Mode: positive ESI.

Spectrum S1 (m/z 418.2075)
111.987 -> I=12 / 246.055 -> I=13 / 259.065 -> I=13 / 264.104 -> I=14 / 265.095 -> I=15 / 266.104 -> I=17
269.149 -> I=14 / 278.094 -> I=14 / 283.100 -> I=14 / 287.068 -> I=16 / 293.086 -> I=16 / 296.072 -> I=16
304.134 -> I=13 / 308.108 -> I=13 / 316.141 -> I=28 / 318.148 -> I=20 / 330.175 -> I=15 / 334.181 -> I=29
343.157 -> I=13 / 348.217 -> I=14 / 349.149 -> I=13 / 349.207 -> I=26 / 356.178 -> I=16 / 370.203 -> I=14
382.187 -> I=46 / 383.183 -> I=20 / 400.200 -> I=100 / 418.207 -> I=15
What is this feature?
Losses from the precursor: H2O to 400.200, 2 H2O to 382.187, CH4S to 370.203. No confident formula. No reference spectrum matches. Elutes at 7.4 min.

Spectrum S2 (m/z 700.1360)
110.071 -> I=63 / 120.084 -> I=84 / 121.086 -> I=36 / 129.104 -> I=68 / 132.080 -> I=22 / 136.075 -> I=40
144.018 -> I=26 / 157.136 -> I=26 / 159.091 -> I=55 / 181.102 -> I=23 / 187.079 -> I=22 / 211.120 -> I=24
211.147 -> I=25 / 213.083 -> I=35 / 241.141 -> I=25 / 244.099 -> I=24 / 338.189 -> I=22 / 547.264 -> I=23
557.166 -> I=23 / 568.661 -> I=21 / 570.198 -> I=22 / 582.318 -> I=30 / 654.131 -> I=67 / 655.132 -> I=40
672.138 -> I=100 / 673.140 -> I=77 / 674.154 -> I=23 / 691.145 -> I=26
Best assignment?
Losses from the precursor: CO to 672.138, CH2O2 to 654.131. No confident formula. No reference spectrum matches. Elutes at 7.4 min.

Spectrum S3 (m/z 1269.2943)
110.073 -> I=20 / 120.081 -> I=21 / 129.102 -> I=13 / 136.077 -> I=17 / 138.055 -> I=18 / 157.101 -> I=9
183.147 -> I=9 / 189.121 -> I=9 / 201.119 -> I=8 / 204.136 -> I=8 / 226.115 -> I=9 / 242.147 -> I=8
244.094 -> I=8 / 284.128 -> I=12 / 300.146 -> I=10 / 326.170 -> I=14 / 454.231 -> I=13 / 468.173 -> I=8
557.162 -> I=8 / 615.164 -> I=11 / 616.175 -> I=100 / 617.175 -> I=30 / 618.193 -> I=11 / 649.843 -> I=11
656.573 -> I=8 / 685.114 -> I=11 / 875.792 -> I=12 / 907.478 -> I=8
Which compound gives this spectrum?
Small ions: 157.101 C12H13+, 136.077 C8H10NO+. No confident formula. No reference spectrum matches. Elutes at 7.5 min.

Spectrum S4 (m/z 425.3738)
66.015 -> I=7 / 112.117 -> I=7 / 136.930 -> I=7 / 155.048 -> I=7 / 163.159 -> I=8 / 176.149 -> I=7
184.073 -> I=7 / 196.169 -> I=28 "C12H22NO+" / 197.176 -> I=16 / 207.006 -> I=7 / 210.184 -> I=100 "C13H24NO+" / 211.189 -> I=25
213.096 -> I=7 / 213.194 -> I=15 / 225.202 -> I=8 / 226.857 -> I=7 / 227.211 -> I=13 "C13H27N2O+" / 247.174 -> I=7
256.094 -> I=7 / 269.843 -> I=10 / 303.120 -> I=7 / 313.206 -> I=8 / 324.066 -> I=7 / 329.235 -> I=7
346.073 -> I=8 / 347.017 -> I=7 / 390.330 -> I=10 / 423.198 -> I=7
What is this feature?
Tentative composition C25H49N2O3+. A better scan would help confirm this. Confidence 0.75. Elutes at 7.5 min.

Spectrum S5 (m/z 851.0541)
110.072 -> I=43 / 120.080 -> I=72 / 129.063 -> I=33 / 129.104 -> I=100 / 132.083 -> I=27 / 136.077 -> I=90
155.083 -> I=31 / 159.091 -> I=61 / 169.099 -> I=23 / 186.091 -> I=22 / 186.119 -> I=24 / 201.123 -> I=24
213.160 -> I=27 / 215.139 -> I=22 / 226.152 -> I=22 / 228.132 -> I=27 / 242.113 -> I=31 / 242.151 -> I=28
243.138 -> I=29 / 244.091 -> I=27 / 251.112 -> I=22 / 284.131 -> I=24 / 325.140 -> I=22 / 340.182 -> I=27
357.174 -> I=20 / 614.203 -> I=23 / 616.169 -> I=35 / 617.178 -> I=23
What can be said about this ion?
Small ions: 136.077 C8H10NO+. No confident formula. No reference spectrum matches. Elutes at 7.5 min.

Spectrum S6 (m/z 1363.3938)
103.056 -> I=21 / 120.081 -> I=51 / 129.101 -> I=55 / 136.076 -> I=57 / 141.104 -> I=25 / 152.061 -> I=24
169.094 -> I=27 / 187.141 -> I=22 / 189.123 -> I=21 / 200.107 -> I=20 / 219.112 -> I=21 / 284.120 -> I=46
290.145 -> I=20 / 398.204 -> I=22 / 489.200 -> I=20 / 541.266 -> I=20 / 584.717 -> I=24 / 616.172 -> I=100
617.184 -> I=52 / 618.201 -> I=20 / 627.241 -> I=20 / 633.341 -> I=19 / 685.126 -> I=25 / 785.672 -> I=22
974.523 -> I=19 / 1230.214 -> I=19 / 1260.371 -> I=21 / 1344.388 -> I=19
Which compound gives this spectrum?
Small ions: 136.076 C8H10NO+. No confident formula. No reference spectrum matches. Elutes at 7.5 min.

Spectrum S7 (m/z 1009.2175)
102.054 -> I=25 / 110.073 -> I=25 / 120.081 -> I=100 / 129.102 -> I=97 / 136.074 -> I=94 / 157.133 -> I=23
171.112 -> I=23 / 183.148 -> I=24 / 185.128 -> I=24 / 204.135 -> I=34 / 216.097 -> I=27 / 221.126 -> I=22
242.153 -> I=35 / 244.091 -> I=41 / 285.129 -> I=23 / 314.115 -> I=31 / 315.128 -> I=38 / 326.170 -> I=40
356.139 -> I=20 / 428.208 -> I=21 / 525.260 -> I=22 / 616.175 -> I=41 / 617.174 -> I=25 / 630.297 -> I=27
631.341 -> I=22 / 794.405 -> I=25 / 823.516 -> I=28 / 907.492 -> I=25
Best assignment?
Small ions: 102.054 C4H8NO2+. No confident formula. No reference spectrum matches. Elutes at 7.5 min.

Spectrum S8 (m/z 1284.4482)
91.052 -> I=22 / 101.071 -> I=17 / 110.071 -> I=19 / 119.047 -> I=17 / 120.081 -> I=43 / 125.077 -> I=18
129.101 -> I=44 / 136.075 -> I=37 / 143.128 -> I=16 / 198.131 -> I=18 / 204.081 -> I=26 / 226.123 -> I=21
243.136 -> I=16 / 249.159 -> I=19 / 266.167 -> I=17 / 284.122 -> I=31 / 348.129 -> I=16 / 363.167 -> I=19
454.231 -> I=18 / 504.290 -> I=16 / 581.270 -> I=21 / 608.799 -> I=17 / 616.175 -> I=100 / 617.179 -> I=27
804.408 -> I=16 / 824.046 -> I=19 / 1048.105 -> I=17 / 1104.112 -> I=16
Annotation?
Small ions: 101.071 C4H9N2O+. No confident formula. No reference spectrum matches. Elutes at 7.5 min.

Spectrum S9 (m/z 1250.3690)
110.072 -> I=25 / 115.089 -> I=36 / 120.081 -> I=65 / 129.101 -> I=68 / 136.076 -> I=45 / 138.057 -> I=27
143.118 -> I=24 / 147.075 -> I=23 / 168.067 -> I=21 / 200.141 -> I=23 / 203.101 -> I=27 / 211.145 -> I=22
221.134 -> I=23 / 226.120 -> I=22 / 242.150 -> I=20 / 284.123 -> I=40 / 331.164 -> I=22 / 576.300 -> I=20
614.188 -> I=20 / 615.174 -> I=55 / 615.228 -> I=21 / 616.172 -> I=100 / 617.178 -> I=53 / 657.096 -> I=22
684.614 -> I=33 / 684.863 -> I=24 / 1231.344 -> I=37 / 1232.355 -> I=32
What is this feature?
Losses from the precursor: H2O to 1232.355. Small ions: 147.075 C5H11N2O3+. No confident formula. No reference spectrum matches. Elutes at 7.5 min.

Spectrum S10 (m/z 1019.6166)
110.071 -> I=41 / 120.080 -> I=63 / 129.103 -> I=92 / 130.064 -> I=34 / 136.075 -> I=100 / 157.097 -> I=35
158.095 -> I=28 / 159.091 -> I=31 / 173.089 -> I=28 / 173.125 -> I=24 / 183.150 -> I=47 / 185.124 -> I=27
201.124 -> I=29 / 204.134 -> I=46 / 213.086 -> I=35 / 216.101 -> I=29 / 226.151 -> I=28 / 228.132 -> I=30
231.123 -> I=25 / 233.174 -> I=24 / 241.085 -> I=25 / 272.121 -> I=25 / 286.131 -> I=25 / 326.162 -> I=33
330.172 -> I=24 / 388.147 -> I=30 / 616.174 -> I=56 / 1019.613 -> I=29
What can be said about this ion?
No confident formula. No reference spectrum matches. Elutes at 7.6 min.

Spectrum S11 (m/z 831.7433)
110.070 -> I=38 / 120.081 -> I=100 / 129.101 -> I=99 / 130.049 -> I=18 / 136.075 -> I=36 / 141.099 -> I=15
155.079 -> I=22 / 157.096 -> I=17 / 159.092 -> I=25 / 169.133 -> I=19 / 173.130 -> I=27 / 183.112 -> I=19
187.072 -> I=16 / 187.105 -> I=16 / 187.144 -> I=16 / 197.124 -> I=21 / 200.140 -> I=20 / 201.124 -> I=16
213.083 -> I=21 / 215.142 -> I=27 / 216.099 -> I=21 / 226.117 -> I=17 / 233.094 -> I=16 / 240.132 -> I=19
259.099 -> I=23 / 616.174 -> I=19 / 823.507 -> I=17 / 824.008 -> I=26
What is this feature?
No confident formula. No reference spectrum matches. Elutes at 7.6 min.

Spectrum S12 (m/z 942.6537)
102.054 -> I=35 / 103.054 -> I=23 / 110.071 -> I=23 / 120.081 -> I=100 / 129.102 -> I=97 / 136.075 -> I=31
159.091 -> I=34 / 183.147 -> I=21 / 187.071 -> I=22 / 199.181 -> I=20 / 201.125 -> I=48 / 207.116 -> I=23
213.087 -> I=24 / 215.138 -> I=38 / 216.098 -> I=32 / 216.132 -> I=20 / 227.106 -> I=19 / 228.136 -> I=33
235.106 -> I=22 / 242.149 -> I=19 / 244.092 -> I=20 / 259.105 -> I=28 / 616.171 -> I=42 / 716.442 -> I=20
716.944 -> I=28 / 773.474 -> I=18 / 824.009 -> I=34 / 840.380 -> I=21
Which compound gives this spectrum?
Small ions: 102.054 C4H8NO2+. No confident formula. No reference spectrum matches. Elutes at 7.6 min.

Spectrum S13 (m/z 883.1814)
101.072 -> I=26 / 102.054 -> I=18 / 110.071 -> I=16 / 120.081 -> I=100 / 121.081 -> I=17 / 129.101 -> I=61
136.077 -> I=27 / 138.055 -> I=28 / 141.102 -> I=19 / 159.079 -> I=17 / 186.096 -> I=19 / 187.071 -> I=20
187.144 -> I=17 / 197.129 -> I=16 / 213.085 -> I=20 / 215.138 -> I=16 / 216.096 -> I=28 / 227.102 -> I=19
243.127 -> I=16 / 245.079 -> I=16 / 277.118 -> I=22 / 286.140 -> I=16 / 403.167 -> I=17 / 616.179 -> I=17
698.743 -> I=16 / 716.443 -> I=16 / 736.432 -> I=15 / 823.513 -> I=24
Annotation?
Small ions: 136.077 C8H10NO+, 102.054 C4H8NO2+, 101.072 C4H9N2O+. No confident formula. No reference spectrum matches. Elutes at 7.7 min.

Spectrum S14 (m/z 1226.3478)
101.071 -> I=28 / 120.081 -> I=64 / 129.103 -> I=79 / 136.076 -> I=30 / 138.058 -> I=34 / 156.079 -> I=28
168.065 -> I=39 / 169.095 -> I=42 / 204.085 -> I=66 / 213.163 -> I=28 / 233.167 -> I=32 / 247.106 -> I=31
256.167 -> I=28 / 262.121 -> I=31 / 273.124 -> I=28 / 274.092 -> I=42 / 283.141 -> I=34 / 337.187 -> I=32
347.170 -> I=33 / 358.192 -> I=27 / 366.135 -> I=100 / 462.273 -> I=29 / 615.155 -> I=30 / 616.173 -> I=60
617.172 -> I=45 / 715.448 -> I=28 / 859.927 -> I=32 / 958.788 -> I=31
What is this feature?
Small ions: 101.071 C4H9N2O+. No confident formula. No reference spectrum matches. Elutes at 7.8 min.

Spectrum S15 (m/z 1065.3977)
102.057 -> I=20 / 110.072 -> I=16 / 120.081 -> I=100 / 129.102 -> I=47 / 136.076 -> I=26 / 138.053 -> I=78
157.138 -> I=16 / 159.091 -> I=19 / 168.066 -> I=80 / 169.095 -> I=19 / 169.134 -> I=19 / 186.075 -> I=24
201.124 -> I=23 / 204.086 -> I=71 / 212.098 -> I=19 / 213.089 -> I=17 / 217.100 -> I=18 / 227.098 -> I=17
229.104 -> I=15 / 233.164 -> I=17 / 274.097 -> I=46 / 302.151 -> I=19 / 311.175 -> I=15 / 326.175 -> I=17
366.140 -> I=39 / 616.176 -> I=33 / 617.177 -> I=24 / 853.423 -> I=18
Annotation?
Small ions: 136.076 C8H10NO+. No confident formula. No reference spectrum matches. Elutes at 7.8 min.

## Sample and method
Species: Homo sapiens
Mass spectrometer: maXis
Method: aqueous extract, maXis
Material: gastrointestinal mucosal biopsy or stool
Title: Human dataset
Keywords: Human, Gastrointestinal tract
Accession: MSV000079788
